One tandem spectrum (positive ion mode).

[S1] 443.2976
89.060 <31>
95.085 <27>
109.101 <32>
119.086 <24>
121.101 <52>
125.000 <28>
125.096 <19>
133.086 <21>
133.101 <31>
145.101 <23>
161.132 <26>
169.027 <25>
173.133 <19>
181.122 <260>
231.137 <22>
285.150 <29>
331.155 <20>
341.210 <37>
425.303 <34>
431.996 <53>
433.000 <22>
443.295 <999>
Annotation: C22H44NaO7+; most likely C22H44O7 as [M+Na]+. No structure assigned. This scan alone may not settle the call. Confidence 0.73. RT = 590 s.
Peaks: 443.295 precursor | 231.137 C15H19O2+ | 181.122 C11H17O2+ | 161.132 C12H17+ | 145.101 C11H13+ | 133.101 C10H13+ | 133.086 C6H13O3+ | 125.096 C8H13O+ | 121.101 C9H13+ | 119.086 C9H11+ | 109.101 C8H13+ | 95.085 C7H11+ | 89.060 C4H9O2+
Chance of each structure for C22H44O7 [M+Na]+: 3,6,9,12,15-Pentaoxaheptacosanoicacid, CCCCCCCCCCCCOCCOCCOCCOCCOCC(=O)O (33%) | none of these (67%)

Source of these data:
Source given for the study: environmental samples
Instrument: LTQ Orbitrap Elite
Study design: Coastal water and aerosol were sampled near a polluted river mouth and a reference pier to test whether coastal water pollution transfers to the air in sea spray aerosol. Non-targeted LC-MS/MS profiled dissolved organic matter in water and aerosol extracts from several sites.
Preparation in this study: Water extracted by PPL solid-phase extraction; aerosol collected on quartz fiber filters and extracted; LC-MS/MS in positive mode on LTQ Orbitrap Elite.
Run details: method: LC-MS/MS positive mode, LTQ Orbitrap Elite; latitude and longitude as deposited: 32.63 N, 117.14 W; material: seawater or river water; extract: PPL solid-phase extraction; setting: surf zone
Project: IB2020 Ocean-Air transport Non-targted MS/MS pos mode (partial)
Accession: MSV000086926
